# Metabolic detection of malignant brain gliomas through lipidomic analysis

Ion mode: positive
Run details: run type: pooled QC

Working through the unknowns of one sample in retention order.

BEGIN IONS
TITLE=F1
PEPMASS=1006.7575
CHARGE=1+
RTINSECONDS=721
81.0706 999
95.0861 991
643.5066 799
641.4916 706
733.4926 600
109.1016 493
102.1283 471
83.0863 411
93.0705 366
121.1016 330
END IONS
By mass alone: 121.1016 C9H13+, 109.1016 C8H13+, 102.1283 C6H16N+, 95.0861 C7H11+, 93.0705 C7H9+, 83.0863 C6H11+, 81.0706 C6H9+. Formula: undetermined. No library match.

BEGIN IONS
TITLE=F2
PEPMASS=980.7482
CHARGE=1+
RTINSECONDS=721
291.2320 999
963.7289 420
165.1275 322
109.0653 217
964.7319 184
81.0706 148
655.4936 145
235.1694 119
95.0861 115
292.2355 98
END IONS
Likely formula C60H98O9 ([M+NH4]+, ion C60H102NO9+).
Ranked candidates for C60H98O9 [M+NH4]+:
  CCCCCc1cc(C)c(CCCCCCCCC(=O)OCC(COC(=O)CCCCCCCCc2oc(CCCCC)cc2C)OC(=O)CCCCCCCCc2oc(CCCCC)cc2C)o1 (in silico) 0.15
  something else 0.85
Annotated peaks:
  81.0706 = C6H9+
  95.0861 = C7H11+
  109.0653 = C7H9O+
  165.1275 = C11H17O+
  235.1694 = C15H23O2+
  291.2320 = C19H31O2+
  655.4936 = C41H67O6+
  963.7289 = C60H99O9+

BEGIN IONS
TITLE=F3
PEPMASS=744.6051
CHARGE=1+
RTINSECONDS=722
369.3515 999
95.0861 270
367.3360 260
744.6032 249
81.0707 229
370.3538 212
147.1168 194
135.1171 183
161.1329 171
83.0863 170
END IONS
By mass alone: 161.1329 C12H17+, 147.1168 C11H15+, 135.1171 C10H15+, 95.0861 C7H11+, 83.0863 C6H11+, 81.0707 C6H9+. Formula: undetermined. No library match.

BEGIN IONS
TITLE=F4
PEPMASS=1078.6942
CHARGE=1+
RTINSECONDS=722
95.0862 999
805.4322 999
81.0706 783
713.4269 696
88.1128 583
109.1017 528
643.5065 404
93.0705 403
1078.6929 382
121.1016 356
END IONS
By mass alone: 121.1016 C9H13+, 109.1017 C8H13+, 95.0862 C7H11+, 93.0705 C7H9+, 88.1128 C5H14N+, 81.0706 C6H9+. Formula: undetermined. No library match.

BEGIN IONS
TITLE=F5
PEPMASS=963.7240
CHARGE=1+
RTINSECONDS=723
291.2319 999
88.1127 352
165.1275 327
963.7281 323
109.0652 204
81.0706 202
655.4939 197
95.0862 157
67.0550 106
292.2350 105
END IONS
By mass alone: 95.0862 C7H11+, 88.1127 C5H14N+, 81.0706 C6H9+, 67.0550 C5H7+. Formula: undetermined. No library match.

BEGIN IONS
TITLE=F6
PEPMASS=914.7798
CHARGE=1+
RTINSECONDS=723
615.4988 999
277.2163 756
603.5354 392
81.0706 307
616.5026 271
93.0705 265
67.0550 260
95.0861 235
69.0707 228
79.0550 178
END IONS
Ion formula probably C57H104NO7+.
Annotated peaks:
  67.0550 = C5H7+
  69.0707 = C5H9+
  79.0550 = C6H7+
  81.0706 = C6H9+
  93.0705 = C7H9+
  95.0861 = C7H11+
  277.2163 = C18H29O2+
  603.5354 = C39H71O4+
  615.4988 = C39H67O5+

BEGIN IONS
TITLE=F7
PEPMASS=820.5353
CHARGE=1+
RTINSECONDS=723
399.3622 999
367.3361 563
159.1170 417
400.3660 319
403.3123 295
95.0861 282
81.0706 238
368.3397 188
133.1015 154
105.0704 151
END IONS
By mass alone: 159.1170 C12H15+, 133.1015 C10H13+, 105.0704 C8H9+, 95.0861 C7H11+, 81.0706 C6H9+. Formula: undetermined. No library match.

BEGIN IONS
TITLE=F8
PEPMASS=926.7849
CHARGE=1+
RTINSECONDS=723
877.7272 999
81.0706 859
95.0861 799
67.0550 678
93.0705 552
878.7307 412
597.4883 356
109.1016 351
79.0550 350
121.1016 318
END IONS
Ion formula probably C58H104NO7+.
Annotated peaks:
  67.0550 = C5H7+
  79.0550 = C6H7+
  81.0706 = C6H9+
  93.0705 = C7H9+
  95.0861 = C7H11+
  109.1016 = C8H13+
  121.1016 = C9H13+
  597.4883 = C39H65O4+
  877.7272 = C57H97O6+

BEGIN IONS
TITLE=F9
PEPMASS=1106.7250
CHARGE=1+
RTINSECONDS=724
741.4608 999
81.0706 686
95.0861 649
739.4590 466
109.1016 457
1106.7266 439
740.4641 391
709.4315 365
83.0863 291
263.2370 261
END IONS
By mass alone: 109.1016 C8H13+, 95.0861 C7H11+, 83.0863 C6H11+, 81.0706 C6H9+. Formula: undetermined. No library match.

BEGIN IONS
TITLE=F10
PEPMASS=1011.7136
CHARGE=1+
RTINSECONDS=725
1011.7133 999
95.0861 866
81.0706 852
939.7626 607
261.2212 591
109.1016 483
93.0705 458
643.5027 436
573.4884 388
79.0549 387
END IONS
By mass alone: 109.1016 C8H13+, 95.0861 C7H11+, 93.0705 C7H9+, 81.0706 C6H9+, 79.0549 C6H7+. Formula: undetermined. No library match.

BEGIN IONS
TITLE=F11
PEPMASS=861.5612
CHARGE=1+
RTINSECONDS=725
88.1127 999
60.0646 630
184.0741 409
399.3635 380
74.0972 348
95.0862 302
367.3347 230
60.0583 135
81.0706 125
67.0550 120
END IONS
By mass alone: 95.0862 C7H11+, 88.1127 C5H14N+, 81.0706 C6H9+, 74.0972 C4H12N+, 67.0550 C5H7+. Formula: undetermined. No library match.

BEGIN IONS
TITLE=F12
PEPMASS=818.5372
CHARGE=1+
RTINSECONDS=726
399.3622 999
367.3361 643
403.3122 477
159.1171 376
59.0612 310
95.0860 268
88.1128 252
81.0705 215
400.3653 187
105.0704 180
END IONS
By mass alone: 159.1171 C12H15+, 105.0704 C8H9+, 95.0860 C7H11+, 88.1128 C5H14N+, 81.0705 C6H9+, 59.0612 C2H7N2+. Formula: undetermined. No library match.

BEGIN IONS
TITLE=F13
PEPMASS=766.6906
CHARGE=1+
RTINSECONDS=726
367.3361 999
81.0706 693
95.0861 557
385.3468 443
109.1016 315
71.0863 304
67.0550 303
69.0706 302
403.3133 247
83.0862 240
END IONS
Ion formula probably C47H92NO6+.
Annotated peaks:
  67.0550 = C5H7+
  69.0706 = C5H9+
  71.0863 = C5H11+
  81.0706 = C6H9+
  83.0862 = C6H11+
  95.0861 = C7H11+
  109.1016 = C8H13+
  367.3361 = C27H43+
  385.3468 = C27H45O+

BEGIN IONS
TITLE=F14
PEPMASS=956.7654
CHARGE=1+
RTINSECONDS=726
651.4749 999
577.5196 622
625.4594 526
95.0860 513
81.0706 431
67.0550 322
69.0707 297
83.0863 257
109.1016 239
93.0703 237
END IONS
Ion formula probably C57H107KNO7+. This ion alone may not settle the call.
Annotated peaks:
  67.0550 = C5H7+
  69.0707 = C5H9+
  81.0706 = C6H9+
  83.0863 = C6H11+
  93.0703 = C7H9+
  95.0860 = C7H11+
  109.1016 = C8H13+
  577.5196 = C37H69O4+
  625.4594 = C38H66KO4+

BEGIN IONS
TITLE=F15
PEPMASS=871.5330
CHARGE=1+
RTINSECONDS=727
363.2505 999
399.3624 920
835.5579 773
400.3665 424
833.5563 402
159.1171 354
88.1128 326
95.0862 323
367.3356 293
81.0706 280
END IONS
Neutral losses: HCl to 835.5579. By mass alone: 159.1171 C12H15+, 95.0862 C7H11+, 88.1128 C5H14N+, 81.0706 C6H9+. Formula: undetermined. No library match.

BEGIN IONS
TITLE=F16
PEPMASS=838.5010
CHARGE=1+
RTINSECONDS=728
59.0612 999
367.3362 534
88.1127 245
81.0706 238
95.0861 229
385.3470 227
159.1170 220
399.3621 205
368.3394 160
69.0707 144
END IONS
By mass alone: 159.1170 C12H15+, 95.0861 C7H11+, 88.1127 C5H14N+, 81.0706 C6H9+, 69.0707 C5H9+, 59.0612 C2H7N2+. Formula: undetermined. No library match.

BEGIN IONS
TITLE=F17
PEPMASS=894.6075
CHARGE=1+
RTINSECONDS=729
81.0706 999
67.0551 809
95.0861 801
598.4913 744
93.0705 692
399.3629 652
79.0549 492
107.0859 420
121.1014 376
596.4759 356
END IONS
By mass alone: 121.1014 C9H13+, 107.0859 C8H11+, 95.0861 C7H11+, 93.0705 C7H9+, 81.0706 C6H9+, 79.0549 C6H7+, 67.0551 C5H7+. Formula: undetermined. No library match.

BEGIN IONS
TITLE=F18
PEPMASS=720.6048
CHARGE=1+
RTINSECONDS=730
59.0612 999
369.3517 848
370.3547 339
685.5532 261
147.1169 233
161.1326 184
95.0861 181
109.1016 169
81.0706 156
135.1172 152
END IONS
By mass alone: 161.1326 C12H17+, 147.1169 C11H15+, 135.1172 C10H15+, 109.1016 C8H13+, 95.0861 C7H11+, 81.0706 C6H9+, 59.0612 C2H7N2+. Formula: undetermined. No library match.

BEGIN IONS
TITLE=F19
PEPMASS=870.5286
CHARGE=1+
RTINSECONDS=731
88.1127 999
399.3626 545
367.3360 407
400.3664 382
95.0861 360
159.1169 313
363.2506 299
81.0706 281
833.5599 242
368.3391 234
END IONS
By mass alone: 159.1169 C12H15+, 95.0861 C7H11+, 88.1127 C5H14N+, 81.0706 C6H9+. Formula: undetermined. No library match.

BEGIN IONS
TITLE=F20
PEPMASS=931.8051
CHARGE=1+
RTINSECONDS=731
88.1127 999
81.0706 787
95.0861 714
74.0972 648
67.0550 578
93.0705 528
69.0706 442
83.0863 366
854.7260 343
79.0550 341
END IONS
Ion formula probably C57H107N2O7+. This ion alone may not settle the call.
Annotated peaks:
  67.0550 = C5H7+
  69.0706 = C5H9+
  74.0972 = C4H12N+
  79.0550 = C6H7+
  81.0706 = C6H9+
  83.0863 = C6H11+
  88.1127 = C5H14N+
  93.0705 = C7H9+
  95.0861 = C7H11+
  854.7260 = C54H96NO6+

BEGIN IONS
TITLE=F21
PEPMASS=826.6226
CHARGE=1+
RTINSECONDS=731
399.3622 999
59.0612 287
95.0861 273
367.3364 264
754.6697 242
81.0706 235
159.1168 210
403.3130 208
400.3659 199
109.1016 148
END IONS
By mass alone: 159.1168 C12H15+, 109.1016 C8H13+, 95.0861 C7H11+, 81.0706 C6H9+, 59.0612 C2H7N2+. Formula: undetermined. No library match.

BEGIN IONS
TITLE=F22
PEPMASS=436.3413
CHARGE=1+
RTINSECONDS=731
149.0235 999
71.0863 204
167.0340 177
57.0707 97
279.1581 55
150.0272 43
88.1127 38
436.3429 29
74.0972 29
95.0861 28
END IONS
Likely formula C26H42O4 ([M+NH4]+, ion C26H46NO4+). Likely class: Benzene and substituted derivatives.
Ranked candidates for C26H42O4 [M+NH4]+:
  Dinonyl phthalate, CCCCCCCCCOC(=O)c1ccccc1C(=O)OCCCCCCCCC 0.11
  Octyl decyl phthalate, CCCCCCCCCCOC(=O)c1ccccc1C(=O)OCCCCCCCC 0.05
  1-O-heptyl 2-O-undecyl benzene-1,2-dicarboxylate, CCCCCCCCCCCOC(=O)c1ccccc1C(=O)OCCCCCCC 0.04
  bis(2-ethylheptyl) benzene-1,2-dicarboxylate, CCCCCC(CC)COC(=O)c1ccccc1C(=O)OCC(CC)CCCCC 0.03
  something else 0.77
Annotated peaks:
  57.0707 = C4H9+
  71.0863 = C5H11+
  149.0235 = C8H5O3+
  167.0340 = C8H7O4+
  436.3429 = C26H46NO4+ precursor

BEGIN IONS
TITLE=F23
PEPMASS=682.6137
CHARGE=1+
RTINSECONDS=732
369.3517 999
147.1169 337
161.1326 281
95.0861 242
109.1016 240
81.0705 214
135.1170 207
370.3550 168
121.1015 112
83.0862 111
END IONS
Likely the lipid CE 18:2;O (C45H76O3, [M+NH4]+).
Annotated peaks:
  81.0705 = C6H9+
  83.0862 = C6H11+
  95.0861 = C7H11+
  109.1016 = C8H13+
  121.1015 = C9H13+
  135.1170 = C10H15+
  147.1169 = C11H15+
  161.1326 = C12H17+
  369.3517 = C27H45+

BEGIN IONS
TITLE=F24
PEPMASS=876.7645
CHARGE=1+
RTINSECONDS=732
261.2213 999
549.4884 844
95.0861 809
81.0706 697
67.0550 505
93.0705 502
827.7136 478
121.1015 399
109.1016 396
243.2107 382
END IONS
Ion formula probably C54H102NO7+.
Annotated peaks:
  67.0550 = C5H7+
  81.0706 = C6H9+
  93.0705 = C7H9+
  95.0861 = C7H11+
  109.1016 = C8H13+
  121.1015 = C9H13+
  243.2107 = C18H27+
  261.2213 = C18H29O+
  549.4884 = C35H65O4+
  827.7136 = C53H95O6+

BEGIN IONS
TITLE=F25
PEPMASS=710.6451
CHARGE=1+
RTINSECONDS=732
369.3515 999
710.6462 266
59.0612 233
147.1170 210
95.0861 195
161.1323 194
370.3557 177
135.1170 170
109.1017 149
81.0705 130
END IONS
Tentatively the lipid CE 20:2;O (C47H80O3, [M+NH4]+).
Annotated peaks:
  81.0705 = C6H9+
  95.0861 = C7H11+
  109.1017 = C8H13+
  135.1170 = C10H15+
  147.1170 = C11H15+
  161.1323 = C12H17+
  369.3515 = C27H45+
  710.6462 = C47H84NO3+ precursor

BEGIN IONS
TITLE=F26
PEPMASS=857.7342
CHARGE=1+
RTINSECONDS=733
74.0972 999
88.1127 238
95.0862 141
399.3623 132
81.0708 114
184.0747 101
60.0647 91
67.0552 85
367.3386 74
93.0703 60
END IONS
Ion formula probably C53H97N2O6+. This ion alone may not settle the call.
Annotated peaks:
  67.0552 = C5H7+
  74.0972 = C4H12N+
  81.0708 = C6H9+
  88.1127 = C5H14N+
  93.0703 = C7H9+
  95.0862 = C7H11+
  184.0747 = C9H12O4+•
  367.3386 = C27H43+

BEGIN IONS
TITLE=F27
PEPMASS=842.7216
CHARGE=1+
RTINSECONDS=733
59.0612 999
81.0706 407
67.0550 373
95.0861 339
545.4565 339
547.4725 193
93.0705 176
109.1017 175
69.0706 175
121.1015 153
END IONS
Ion formula probably C53H96NO6+.
Annotated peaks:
  67.0550 = C5H7+
  69.0706 = C5H9+
  81.0706 = C6H9+
  93.0705 = C7H9+
  95.0861 = C7H11+
  109.1017 = C8H13+
  121.1015 = C9H13+
  545.4565 = C35H61O4+
  547.4725 = C35H63O4+

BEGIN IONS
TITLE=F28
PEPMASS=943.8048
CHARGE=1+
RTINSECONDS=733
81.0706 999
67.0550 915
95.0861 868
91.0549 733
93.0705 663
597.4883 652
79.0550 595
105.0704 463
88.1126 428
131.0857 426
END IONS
Ion formula probably C58H107N2O7+. This ion alone may not settle the call.
Annotated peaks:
  67.0550 = C5H7+
  79.0550 = C6H7+
  81.0706 = C6H9+
  88.1126 = C5H14N+
  91.0549 = C7H7+
  93.0705 = C7H9+
  95.0861 = C7H11+
  105.0704 = C8H9+
  131.0857 = C10H11+

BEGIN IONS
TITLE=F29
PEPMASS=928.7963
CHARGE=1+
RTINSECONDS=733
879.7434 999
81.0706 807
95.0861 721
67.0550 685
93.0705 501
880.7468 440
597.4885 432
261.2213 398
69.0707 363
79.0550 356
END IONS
Ion formula probably C58H106NO7+.
Annotated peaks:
  67.0550 = C5H7+
  69.0707 = C5H9+
  79.0550 = C6H7+
  81.0706 = C6H9+
  93.0705 = C7H9+
  95.0861 = C7H11+
  261.2213 = C18H29O+
  597.4885 = C39H65O4+
  879.7434 = C57H99O6+

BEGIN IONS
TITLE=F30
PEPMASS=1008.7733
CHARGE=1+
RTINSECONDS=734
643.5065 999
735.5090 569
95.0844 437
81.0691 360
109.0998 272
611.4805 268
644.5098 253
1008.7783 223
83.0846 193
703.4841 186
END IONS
Formula: undetermined. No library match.
